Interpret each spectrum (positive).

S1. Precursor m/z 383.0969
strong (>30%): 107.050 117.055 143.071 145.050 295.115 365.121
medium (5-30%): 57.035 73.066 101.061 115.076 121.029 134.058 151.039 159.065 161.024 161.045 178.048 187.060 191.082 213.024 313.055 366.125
Ion formula probably C17H19O10+. Elutes at 3.1 min.
Peak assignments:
313.055: C13H13O9+
213.024: C5H9O9+
187.060: C8H11O5+
161.045: C6H9O5+
161.024: C9H5O3+
159.065: C7H11O4+
151.039: C8H7O3+
145.050: C6H9O4+
121.029: C7H5O2+
117.055: C5H9O3+
115.076: C6H11O2+
107.050: C7H7O+
101.061: C5H9O2+
73.066: C4H9O+
57.035: C3H5O+

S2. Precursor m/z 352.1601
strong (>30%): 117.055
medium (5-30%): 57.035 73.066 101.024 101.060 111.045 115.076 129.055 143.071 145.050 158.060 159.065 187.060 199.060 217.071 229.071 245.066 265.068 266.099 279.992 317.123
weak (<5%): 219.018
Candidate ion formulas, none certain: C14H26NO9+ 0.67. Assuming C14H26NO9+: fragment formulas: 317.123 C14H21O8+, 217.071 C9H13O6+, 187.060 C8H11O5+, 159.065 C7H11O4+, 158.060 C10H8NO+, 145.050 C6H9O4+, 129.055 C6H9O3+, 117.055 C5H9O3+, 115.076 C6H11O2+, 111.045 C6H7O2+, 101.060 C5H9O2+, 101.024 C4H5O3+, 73.066 C4H9O+, 57.035 C3H5O+. Losses from the precursor: H2O + NH3 to 317.123. Elutes at 3.1 min.

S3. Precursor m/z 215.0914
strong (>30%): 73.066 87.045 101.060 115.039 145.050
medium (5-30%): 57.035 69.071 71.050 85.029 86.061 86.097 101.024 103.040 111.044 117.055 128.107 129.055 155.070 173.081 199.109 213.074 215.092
Ion formula probably C10H15O5+. This scan alone may not settle the call. Elutes at 3.1 min.
Peak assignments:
215.092: precursor
173.081: C8H13O4+
155.070: C8H11O3+
145.050: C6H9O4+
129.055: C6H9O3+
117.055: C5H9O3+
115.039: C5H7O3+
111.044: C6H7O2+
103.040: C4H7O3+
101.060: C5H9O2+
101.024: C4H5O3+
87.045: C4H7O2+
85.029: C4H5O2+
73.066: C4H9O+
71.050: C4H7O+
69.071: C5H9+
57.035: C3H5O+

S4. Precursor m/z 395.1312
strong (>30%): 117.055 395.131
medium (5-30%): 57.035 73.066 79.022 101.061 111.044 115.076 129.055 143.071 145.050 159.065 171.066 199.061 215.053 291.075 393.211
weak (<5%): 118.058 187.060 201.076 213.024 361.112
Ion formula probably C17H24NaO9+. Elutes at 3.1 min.
Peak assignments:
395.131: precursor
215.053: C7H12NaO6+
213.024: C5H9O9+
201.076: C9H13O5+
199.061: C9H11O5+
187.060: C8H11O5+
171.066: C8H11O4+
159.065: C7H11O4+
145.050: C6H9O4+
129.055: C6H9O3+
117.055: C5H9O3+
115.076: C6H11O2+
111.044: C6H7O2+
101.061: C5H9O2+
73.066: C4H9O+

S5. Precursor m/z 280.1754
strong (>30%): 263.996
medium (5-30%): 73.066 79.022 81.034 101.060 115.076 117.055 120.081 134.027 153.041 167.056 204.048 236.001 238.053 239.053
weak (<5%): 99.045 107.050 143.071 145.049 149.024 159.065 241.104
Ion formula probably C12H26NO6+. Some main peaks are unassigned, so the spectrum may be mixed. Elutes at 3.1 min.

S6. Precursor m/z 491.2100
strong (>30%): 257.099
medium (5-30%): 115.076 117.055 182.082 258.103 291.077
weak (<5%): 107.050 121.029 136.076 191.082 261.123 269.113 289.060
Ion formula probably C20H36NaO12+. This ion alone may not settle the call. Elutes at 3.1 min.
Peak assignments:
257.099: C10H18NaO6+
117.055: C5H9O3+
115.076: C6H11O2+
107.050: C7H7O+

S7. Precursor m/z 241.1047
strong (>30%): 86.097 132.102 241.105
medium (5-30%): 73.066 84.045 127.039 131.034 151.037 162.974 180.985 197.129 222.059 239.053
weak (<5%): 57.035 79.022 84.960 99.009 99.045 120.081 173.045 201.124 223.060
Fragments with one fitting formula: 132.102 C6H14NO2+, 120.081 C8H10N+, 99.045 C5H7O2+. Elutes at 3.1 min.

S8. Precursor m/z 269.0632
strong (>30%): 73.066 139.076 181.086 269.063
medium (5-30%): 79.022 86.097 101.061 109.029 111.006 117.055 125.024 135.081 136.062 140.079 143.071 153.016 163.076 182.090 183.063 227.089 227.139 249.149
Fragments with one fitting formula: 125.024 C6H5O3+, 117.055 C5H9O3+, 109.029 C6H5O2+, 101.061 C5H9O2+. Elutes at 3.1 min.

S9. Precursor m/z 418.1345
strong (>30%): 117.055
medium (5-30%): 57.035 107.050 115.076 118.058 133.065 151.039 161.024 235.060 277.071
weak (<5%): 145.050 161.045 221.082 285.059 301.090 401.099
Ion formula probably C17H24NO11+. Elutes at 3.1 min.
Peak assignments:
277.071: C14H13O6+
235.060: C12H11O5+
161.024: C9H5O3+
151.039: C8H7O3+
145.050: C6H9O4+
133.065: C9H9O+
117.055: C5H9O3+
115.076: C6H11O2+
107.050: C7H7O+
57.035: C3H5O+

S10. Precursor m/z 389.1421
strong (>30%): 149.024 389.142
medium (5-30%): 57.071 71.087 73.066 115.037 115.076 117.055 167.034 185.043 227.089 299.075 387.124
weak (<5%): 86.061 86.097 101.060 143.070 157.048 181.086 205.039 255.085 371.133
Candidate ion formulas, none certain: C15H26NaO10+ 0.18. Fragments with one fitting formula: 117.055 C5H9O3+, 115.076 C6H11O2+. Elutes at 3.1 min.

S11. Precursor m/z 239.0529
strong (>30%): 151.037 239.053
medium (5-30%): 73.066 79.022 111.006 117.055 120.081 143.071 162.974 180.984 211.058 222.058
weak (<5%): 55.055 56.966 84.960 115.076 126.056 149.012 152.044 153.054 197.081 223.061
Losses from the precursor: CO to 211.058. Fragments with one fitting formula: 117.055 C5H9O3+, 115.076 C6H11O2+. Elutes at 3.1 min.

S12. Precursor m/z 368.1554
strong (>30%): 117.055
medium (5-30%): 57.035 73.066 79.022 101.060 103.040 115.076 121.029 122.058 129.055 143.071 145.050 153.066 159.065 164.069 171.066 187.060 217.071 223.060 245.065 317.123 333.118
Candidate ion formulas, none certain: C14H26NO10+ 0.52. Assuming C14H26NO10+: assigned ions: 333.118 C14H21O9+, 223.060 C11H11O5+, 217.071 C9H13O6+, 187.060 C8H11O5+, 171.066 C8H11O4+, 159.065 C7H11O4+, 145.050 C6H9O4+, 129.055 C6H9O3+, 121.029 C7H5O2+, 117.055 C5H9O3+, 115.076 C6H11O2+, 103.040 C4H7O3+, 101.060 C5H9O2+, 73.066 C4H9O+. Elutes at 3.2 min.

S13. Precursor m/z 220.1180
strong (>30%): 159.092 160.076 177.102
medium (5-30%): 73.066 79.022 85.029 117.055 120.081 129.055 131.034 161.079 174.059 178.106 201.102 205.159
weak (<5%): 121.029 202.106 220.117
Ion formula probably C9H18NO5+. Some main peaks are unassigned, so the spectrum may be mixed. Elutes at 3.2 min.

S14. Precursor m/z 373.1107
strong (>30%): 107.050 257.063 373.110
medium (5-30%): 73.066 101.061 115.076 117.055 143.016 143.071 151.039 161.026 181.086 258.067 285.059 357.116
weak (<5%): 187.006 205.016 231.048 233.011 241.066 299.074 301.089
Fragments with one fitting formula: 117.055 C5H9O3+, 115.076 C6H11O2+, 107.050 C7H7O+, 101.061 C5H9O2+. Elutes at 3.2 min.

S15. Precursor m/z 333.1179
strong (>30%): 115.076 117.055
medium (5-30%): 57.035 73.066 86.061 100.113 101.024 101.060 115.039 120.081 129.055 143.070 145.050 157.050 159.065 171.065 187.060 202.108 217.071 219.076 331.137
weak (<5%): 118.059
Losses from the precursor: C6H10O5 to 171.065. Fragments with one fitting formula: 129.055 C6H9O3+, 120.081 C8H10N+, 117.055 C5H9O3+, 115.076 C6H11O2+, 115.039 C5H7O3+, 101.060 C5H9O2+, 101.024 C4H5O3+, 100.113 C6H14N+, 86.061 C4H8NO+. Elutes at 3.2 min.

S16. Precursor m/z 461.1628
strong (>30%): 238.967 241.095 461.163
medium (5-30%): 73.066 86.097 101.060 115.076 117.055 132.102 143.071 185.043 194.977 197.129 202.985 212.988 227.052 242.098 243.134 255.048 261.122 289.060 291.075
Fragments with one fitting formula: 132.102 C6H14NO2+, 117.055 C5H9O3+, 115.076 C6H11O2+, 101.060 C5H9O2+, 86.097 C5H12N+. Elutes at 3.2 min.

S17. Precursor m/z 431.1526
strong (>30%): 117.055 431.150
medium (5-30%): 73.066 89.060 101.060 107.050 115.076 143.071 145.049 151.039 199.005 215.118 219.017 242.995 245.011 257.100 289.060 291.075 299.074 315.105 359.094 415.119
Fragments with one fitting formula: 117.055 C5H9O3+, 115.076 C6H11O2+, 107.050 C7H7O+, 101.060 C5H9O2+, 89.060 C4H9O2+, 73.066 C4H9O+. Commonly read as 89.060 (polyethylene glycol unit), though other structures fit. Elutes at 3.2 min.

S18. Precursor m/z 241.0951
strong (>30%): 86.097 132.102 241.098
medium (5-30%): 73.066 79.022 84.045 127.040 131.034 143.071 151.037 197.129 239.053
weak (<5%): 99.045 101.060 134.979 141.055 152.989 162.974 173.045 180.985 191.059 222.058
Fragments with one fitting formula: 132.102 C6H14NO2+, 101.060 C5H9O2+, 99.045 C5H7O2+, 86.097 C5H12N+, 84.045 C4H6NO+. Commonly read as 86.097 (leucine or isoleucine immonium), 84.045 (glutamate or glutamine fragment), though other structures fit. Elutes at 3.2 min.

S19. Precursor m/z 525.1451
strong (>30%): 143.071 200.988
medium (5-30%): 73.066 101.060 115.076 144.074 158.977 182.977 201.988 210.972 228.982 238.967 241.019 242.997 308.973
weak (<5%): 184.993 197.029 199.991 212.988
Candidate ion formulas, none certain: C21H25N4O12+ 0.20. Fragments with one fitting formula: 115.076 C6H11O2+, 101.060 C5H9O2+, 73.066 C4H9O+. Elutes at 3.2 min.

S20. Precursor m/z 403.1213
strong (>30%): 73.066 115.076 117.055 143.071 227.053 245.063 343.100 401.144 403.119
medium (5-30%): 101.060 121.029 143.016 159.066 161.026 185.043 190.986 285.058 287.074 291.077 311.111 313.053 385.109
Losses from the precursor: C2H4O2 to 343.100. Fragments with one fitting formula: 117.055 C5H9O3+, 115.076 C6H11O2+, 101.060 C5H9O2+, 73.066 C4H9O+. Elutes at 3.2 min.

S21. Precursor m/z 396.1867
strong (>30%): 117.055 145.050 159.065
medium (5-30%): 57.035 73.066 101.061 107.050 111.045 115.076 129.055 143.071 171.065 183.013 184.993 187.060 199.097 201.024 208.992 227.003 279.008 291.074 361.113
Fragments with one fitting formula: 129.055 C6H9O3+, 117.055 C5H9O3+, 115.076 C6H11O2+, 111.045 C6H7O2+, 107.050 C7H7O+, 101.061 C5H9O2+. Elutes at 3.2 min.

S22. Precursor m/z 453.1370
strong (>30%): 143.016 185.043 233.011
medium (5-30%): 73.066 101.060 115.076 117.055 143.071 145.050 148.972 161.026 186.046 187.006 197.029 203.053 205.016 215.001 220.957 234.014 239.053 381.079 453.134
Ion formula probably C19H26NaO11+. This scan alone may not settle the call. Elutes at 3.2 min.

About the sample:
Source: Fusarium fujikuroi
Mass spectrometer: Q Exactive
Sample metadata: treatment: unconditioned medium control; medium: high-nitrogen ICI medium (60 mM NH4NO3); material: culture extract
Data set: Fusarium
